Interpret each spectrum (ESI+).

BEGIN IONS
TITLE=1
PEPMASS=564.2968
119.085 25 C9H11+
133.065 6 C9H9O+
279.123 8 C15H19O5+
413.197 15 C24H29O6+ (loss of C9H13NO)
427.176 2
547.272 100 C33H39O7+ (loss of NH3)
564.293 57 C33H42NO7+ (precursor)
END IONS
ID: Ion formula probably C33H42NO7+. Elutes at 1.5 min.

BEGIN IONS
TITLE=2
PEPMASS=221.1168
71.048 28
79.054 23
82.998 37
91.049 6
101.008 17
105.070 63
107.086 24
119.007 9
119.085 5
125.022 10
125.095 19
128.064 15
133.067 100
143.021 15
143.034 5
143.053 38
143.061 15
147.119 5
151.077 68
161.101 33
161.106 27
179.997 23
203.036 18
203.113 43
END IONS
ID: Ion formula probably C13H17O3+. Elutes at 1.4 min.

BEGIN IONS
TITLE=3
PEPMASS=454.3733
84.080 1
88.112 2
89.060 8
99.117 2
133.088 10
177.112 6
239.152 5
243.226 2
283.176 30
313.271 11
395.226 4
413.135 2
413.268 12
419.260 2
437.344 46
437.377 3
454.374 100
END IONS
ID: Ion formula probably C23H52NO7+. This scan alone may not settle the call. Elutes at 1.4 min.

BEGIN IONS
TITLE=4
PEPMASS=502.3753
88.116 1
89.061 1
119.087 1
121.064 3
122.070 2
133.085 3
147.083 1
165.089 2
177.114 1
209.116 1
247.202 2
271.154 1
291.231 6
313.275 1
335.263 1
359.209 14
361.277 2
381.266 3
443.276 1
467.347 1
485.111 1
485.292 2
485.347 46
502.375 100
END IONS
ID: No confident match or formula. Elutes at 1.5 min.

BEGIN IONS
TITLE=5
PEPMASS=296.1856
121.028 3
149.023 100 C8H5O3+ (loss of C8H21NO)
205.086 18
279.159 22 C16H23O4+ (loss of NH3)
END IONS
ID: [M+NH4]+ of C16H22O4; probably Dibutyl phthalate, CCCCOC(=O)c1ccccc1C(=O)OCCCC or a near isomer. Class: Benzene and substituted derivatives. Elutes at 1.5 min.
Possible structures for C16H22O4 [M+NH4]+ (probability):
- Dibutyl phthalate, CCCCOC(=O)c1ccccc1C(=O)OCCCC 0.45
- Diisobutyl phthalate, CC(C)COC(=O)c1ccccc1C(=O)OCC(C)C 0.03
- something else 0.52

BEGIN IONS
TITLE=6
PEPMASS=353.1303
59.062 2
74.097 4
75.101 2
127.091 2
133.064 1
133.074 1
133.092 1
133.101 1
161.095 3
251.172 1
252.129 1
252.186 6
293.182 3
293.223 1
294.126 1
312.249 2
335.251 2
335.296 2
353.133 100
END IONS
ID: Ion formula probably C23H22KO+. This ion alone may not settle the call. Elutes at 1.5 min.

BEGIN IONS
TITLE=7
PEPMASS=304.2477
69.073 28
111.116 90 C8H15+ (loss of C8H19NO4)
113.059 7 C6H9O2+ (loss of C10H25NO2)
113.066 2
139.114 7
185.000 3
199.169 100 C12H23O2+ (loss of C4H11NO2)
212.235 2
227.173 2
242.028 2
244.035 2
251.196 4
255.197 3
262.150 2
262.972 2
269.222 2
269.249 8
286.213 6
287.147 4
287.222 62 C16H31O4+ (loss of NH3)
287.266 5
304.248 41 C16H34NO4+ (precursor)
END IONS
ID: [M+NH4]+ of C16H30O4, probably 2,2,4-Trimethyl-1,3-pentadienol diisobutyrate, CC(C)C(=O)OCC(C)(C)C(OC(=O)C(C)C)C(C)C. Class: Carboxylic acids and derivatives. Elutes at 1.6 min.
Possible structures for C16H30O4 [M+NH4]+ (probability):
- 2,2,4-Trimethyl-1,3-pentadienol diisobutyrate, CC(C)C(=O)OCC(C)(C)C(OC(=O)C(C)C)C(C)C 0.87
- something else 0.13

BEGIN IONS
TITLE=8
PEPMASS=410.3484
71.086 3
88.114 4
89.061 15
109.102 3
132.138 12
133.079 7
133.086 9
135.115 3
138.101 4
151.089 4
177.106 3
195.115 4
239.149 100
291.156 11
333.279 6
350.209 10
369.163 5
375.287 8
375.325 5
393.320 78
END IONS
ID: Neutral losses: NH3 to 393.320. Low-mass fragments fit 132.138 C7H18NO+. Elutes at 1.4 min.

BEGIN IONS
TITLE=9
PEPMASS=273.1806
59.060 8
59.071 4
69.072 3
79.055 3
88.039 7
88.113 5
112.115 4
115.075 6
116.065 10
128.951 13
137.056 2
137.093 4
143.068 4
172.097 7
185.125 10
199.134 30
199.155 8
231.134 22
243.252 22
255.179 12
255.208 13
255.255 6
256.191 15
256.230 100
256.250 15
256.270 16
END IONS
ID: Neutral losses: C3H6 to 231.134. Low-mass fragments fit 172.097 C8H14NO3+, 88.039 C3H6NO2+, 59.060 C2H7N2+. Elutes at 1.6 min.

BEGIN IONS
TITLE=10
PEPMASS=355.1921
59.061 23
71.050 8 C4H7O+
95.089 4
105.071 9 C8H9+
107.087 10
119.087 24
133.065 60 C9H9O+
136.059 8
144.094 5
151.070 5
151.078 2
159.115 8
166.077 7
205.090 6
221.117 100 C13H17O3+ (loss of C9H10O)
225.071 8
240.258 4
250.097 8
254.172 2
279.158 4 C16H23O4+ (loss of C6H4)
279.172 9
295.203 20
299.144 3
337.270 10
338.167 5
338.222 7
355.192 10 C22H27O4+ (precursor)
END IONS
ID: Ion formula probably C22H27O4+. This scan alone may not settle the call. Elutes at 1.4 min.

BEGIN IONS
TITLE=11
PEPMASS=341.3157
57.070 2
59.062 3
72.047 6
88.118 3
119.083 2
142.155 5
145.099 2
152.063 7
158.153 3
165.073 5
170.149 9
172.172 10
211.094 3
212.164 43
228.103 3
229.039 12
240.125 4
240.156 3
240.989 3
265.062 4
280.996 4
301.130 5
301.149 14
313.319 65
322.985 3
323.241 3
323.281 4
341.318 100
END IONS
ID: The ion is C20H41N2O2+. This scan alone may not settle the call. Elutes at 1.5 min.

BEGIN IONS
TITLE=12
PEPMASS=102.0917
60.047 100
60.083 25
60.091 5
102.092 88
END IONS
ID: Ion formula probably C5H12NO+. Elutes at 1.4 min.

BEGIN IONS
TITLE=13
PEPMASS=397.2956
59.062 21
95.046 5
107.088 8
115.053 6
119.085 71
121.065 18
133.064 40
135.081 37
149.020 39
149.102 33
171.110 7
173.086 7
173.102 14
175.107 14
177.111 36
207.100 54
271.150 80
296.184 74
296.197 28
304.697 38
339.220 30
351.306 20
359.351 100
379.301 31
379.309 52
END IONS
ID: Low-mass fragments fit 135.081 C9H11O+, 119.085 C9H11+, 115.053 C9H7+. Elutes at 1.6 min.

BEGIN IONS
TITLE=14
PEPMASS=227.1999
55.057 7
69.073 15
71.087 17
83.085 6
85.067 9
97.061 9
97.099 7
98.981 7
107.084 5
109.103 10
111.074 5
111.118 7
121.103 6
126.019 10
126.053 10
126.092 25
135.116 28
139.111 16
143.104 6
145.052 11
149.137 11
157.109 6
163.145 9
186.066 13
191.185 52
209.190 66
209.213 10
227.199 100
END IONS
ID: Neutral losses: H2O to 209.190. Low-mass fragments fit 83.085 C6H11+. Elutes at 1.4 min.

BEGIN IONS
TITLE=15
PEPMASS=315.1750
91.055 17 C7H7+
115.054 9 C9H7+
117.070 100 C9H9+ (loss of C14H14O)
193.105 2
195.118 6
298.250 2
315.175 55 C23H23O+ (precursor)
END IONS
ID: Ion formula probably C23H23O+. Elutes at 1.5 min.

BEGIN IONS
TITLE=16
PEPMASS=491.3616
59.059 2
86.096 3 C5H12N+
89.116 1
124.997 2
184.073 54 C5H15NO4P+
219.081 3
219.175 8 C15H23O+
262.974 3
359.284 2
431.167 19
474.274 1
491.358 100 C25H52N2O5P+ (precursor)
END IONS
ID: Ion formula probably C25H52N2O5P+. Elutes at 1.5 min.
Possible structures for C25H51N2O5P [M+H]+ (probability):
- CCCCCCCCC=CCCCCCCCC(=O)NCCOP(=O)([O-])OCC[N+](C)(C)C (in silico) 0.09
- CCCCCCCCCCCCCCCC(=O)N1CCC(OP(=O)([O-])OCC[N+](C)(C)C)C1 0.04
- something else 0.87

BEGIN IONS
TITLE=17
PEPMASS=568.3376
146.979 4
177.111 1
184.073 1
282.287 3
326.121 2
363.288 2
371.239 4
385.271 4
509.263 28 C25H43NaO7P+ (loss of C3H9N)
568.337 100 C28H52NNaO7P+ (precursor)
END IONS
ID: Likely the lipid LPC 20:3 (C28H52NO7P, [M+Na]+). This scan alone may not settle the call. Elutes at 1.6 min.

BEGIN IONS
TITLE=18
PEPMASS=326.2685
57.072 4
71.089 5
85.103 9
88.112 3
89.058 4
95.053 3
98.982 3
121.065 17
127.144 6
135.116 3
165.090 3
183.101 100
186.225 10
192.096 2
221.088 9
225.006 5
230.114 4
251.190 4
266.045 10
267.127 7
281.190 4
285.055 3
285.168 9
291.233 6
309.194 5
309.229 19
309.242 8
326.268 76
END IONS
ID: Candidate ion formulas, none certain: C19H36NO3+, score 0.77. If right, neutral C19H35NO3, [M+H]+. Assuming C19H36NO3+: peaks explained: 309.242 C19H33O3+, 291.233 C19H31O2+, 183.101 C10H15O3+, 121.065 C8H9O+. Elutes at 1.6 min.

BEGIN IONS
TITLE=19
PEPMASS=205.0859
65.037 4
84.995 5
93.031 3
103.008 5
107.075 3
121.031 8
124.085 3
127.955 4
145.052 6
149.023 100 C8H5O3+ (loss of C4H8)
170.087 6
188.098 4
205.089 40
END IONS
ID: Ion formula probably C12H13O3+. Possibly formed in the source. Elutes at 1.6 min.

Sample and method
Species: Homo sapiens
Run details: material: cells; method: positive mode QTOF; dose: 200 uM; time: 24 hours; treatment: BSA-oleic acid; medium: delipidated serum DMEM; strain: HuH-7_Lok; genotype: empty vector
Data set: Metabolomics Workbench ST000680 - GNPS - Functional genomics study on Non Alcoholic fatty liver disease (NAFLD) - part III
Accession: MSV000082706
